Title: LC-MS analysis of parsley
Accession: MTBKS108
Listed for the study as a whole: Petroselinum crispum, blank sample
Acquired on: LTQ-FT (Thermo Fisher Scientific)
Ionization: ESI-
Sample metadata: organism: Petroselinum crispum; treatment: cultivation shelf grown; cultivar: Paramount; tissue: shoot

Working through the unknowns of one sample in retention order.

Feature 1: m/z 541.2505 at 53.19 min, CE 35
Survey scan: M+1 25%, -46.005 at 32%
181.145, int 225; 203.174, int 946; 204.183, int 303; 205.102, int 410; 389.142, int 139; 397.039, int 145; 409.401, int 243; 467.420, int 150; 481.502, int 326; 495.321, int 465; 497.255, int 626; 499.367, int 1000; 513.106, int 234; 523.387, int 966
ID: Tentative composition C23H41O14-. This scan alone may not settle the call. Much of the strong signal is not assigned to this ion.

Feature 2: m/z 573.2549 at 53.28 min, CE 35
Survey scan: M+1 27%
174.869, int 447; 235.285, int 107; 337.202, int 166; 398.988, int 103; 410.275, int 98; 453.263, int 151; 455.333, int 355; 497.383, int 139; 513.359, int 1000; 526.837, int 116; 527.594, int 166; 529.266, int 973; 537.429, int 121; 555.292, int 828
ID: Tentative composition C27H41O13-. Much of the strong signal is not assigned to this ion.

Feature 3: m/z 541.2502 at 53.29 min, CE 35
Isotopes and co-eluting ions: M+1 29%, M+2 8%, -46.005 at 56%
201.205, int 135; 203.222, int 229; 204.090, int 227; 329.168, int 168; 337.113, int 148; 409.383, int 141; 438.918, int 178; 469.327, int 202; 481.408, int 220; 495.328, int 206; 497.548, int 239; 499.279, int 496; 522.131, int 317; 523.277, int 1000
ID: Tentative composition C23H41O14-. This scan alone may not settle the call. Much of the strong signal is not assigned to this ion.

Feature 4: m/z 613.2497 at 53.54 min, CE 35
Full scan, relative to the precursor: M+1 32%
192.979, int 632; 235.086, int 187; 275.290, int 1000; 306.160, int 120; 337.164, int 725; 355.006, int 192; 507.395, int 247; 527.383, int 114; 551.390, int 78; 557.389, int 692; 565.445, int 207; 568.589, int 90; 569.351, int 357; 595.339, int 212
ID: Tentative composition C29H41O14-. Much of the strong signal is not assigned to this ion.

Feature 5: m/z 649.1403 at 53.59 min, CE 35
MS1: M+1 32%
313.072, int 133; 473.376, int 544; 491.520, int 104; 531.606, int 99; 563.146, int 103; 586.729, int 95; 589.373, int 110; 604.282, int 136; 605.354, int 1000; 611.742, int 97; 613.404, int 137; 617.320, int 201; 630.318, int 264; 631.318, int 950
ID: Tentative composition C29H29O17-. Much of the strong signal is not assigned to this ion.

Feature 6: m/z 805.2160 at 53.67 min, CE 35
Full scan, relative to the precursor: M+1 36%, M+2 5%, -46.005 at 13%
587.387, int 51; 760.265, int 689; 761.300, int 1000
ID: Tentative composition C37H41O20-. This scan alone may not settle the call. Much of the strong signal is not assigned to this ion.

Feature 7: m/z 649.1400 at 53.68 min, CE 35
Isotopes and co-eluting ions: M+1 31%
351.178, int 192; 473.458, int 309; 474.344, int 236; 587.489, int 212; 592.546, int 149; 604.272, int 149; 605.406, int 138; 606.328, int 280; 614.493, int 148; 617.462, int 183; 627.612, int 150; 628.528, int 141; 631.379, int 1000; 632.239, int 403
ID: Tentative composition C29H29O17-. Much of the strong signal is not assigned to this ion.

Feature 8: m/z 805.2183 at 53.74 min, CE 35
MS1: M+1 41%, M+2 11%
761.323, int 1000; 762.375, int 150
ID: Tentative composition C37H41O20-. This scan alone may not settle the call. Much of the strong signal is not assigned to this ion.

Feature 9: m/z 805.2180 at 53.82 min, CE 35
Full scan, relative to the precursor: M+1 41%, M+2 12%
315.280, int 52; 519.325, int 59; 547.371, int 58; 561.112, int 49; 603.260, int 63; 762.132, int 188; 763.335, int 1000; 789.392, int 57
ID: Tentative composition C37H41O20-. This scan alone may not settle the call. Much of the strong signal is not assigned to this ion.

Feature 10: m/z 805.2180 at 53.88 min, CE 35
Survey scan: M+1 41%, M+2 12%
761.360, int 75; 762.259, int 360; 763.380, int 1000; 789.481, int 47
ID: Tentative composition C37H41O20-. This scan alone may not settle the call. Much of the strong signal is not assigned to this ion.

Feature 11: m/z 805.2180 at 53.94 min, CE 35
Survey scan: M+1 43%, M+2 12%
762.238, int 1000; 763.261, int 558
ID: Tentative composition C37H41O20-. This scan alone may not settle the call. Much of the strong signal is not assigned to this ion.

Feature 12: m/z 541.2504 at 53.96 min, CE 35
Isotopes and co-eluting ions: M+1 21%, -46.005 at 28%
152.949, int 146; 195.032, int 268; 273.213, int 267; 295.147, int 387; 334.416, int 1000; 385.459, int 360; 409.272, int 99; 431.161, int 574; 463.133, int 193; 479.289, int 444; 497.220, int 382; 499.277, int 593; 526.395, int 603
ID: The ion is C23H41O14-. This scan alone may not settle the call. Much of the strong signal is not assigned to this ion.

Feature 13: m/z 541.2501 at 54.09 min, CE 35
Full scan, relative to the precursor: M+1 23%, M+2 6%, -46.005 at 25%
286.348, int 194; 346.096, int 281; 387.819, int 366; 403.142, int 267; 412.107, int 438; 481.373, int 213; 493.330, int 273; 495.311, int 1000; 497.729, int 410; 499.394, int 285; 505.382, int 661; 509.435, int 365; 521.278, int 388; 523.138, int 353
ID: The ion is C23H41O14-. This scan alone may not settle the call. Much of the strong signal is not assigned to this ion.

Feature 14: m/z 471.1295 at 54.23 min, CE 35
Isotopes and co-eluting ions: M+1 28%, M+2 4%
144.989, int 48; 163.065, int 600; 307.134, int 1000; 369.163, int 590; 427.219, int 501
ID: The ion is C24H23O10-. This scan alone may not settle the call. Much of the strong signal is not assigned to this ion.

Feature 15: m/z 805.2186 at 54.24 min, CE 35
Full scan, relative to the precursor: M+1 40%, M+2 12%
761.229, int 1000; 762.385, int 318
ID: Tentative composition C37H41O20-. Estimated probability 0.59.
Fragment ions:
- 761.229 = C36H41O18- (CO2 lost)

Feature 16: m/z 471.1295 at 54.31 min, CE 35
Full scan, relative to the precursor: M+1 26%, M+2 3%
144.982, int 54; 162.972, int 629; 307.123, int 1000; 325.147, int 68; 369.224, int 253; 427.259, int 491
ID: The ion is C24H23O10-. This scan alone may not settle the call. Much of the strong signal is not assigned to this ion.

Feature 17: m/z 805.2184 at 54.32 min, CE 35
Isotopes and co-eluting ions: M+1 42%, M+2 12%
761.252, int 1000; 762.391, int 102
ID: Tentative composition C37H41O20-. This scan alone may not settle the call. Much of the strong signal is not assigned to this ion.

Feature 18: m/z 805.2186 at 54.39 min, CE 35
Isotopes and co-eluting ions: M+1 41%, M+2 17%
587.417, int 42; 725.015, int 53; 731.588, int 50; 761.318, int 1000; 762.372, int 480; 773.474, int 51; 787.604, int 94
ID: Tentative composition C37H41O20-. This scan alone may not settle the call. Much of the strong signal is not assigned to this ion.

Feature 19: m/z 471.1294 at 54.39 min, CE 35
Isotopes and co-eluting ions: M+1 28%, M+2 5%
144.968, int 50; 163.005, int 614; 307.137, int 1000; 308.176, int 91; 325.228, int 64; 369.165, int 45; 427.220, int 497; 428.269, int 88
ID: The ion is C24H23O10-. This scan alone may not settle the call. Much of the strong signal is not assigned to this ion.

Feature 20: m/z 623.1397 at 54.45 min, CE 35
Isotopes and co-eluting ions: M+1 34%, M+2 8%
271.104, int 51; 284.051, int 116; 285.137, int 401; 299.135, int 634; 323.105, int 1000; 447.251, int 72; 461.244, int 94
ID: The ion is C31H27O14-. This scan alone may not settle the call.

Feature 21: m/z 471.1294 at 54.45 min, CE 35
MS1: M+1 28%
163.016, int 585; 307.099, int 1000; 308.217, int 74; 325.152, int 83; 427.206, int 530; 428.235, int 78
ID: The ion is C24H23O10-. This scan alone may not settle the call. Much of the strong signal is not assigned to this ion.

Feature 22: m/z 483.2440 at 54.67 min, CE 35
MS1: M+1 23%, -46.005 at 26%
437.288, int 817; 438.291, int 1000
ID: Tentative composition C21H39O12-. Another ion of the same compound would help confirm this. Much of the strong signal is not assigned to this ion.

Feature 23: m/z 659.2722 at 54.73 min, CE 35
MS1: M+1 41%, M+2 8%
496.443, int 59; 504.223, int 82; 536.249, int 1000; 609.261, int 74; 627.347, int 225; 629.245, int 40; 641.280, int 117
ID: Candidate ion formulas, none certain: C34H43O13- (38% of fragment height).

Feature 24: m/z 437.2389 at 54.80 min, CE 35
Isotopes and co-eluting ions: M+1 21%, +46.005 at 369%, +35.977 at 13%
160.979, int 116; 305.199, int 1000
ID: Tentative composition C20H37O10-. This scan alone may not settle the call.

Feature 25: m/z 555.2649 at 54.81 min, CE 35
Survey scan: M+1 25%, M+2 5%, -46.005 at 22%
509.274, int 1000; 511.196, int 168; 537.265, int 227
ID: Candidate ion formulas, none certain: C29H39N4O5S- (41% of fragment height).

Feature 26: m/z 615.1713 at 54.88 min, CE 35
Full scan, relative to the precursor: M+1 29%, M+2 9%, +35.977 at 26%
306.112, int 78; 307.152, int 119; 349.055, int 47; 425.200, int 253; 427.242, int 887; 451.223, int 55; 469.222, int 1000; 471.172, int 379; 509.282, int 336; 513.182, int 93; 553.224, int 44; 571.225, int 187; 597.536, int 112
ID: The ion is C30H31O14-. This scan alone may not settle the call. Much of the strong signal is not assigned to this ion.

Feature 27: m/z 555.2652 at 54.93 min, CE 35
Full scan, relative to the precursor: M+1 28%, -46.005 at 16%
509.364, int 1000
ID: Tentative composition C24H43O14-. Much of the strong signal is not assigned to this ion.

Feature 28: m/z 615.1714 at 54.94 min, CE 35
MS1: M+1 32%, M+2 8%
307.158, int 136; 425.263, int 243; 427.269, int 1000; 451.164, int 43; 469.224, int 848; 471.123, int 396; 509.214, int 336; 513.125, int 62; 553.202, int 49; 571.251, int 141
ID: The ion is C30H31O14-. This scan alone may not settle the call. Much of the strong signal is not assigned to this ion.

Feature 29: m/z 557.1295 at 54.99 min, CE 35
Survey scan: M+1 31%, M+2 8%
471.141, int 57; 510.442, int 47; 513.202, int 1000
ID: Tentative composition C27H25O13-. This scan alone may not settle the call. Much of the strong signal is not assigned to this ion.
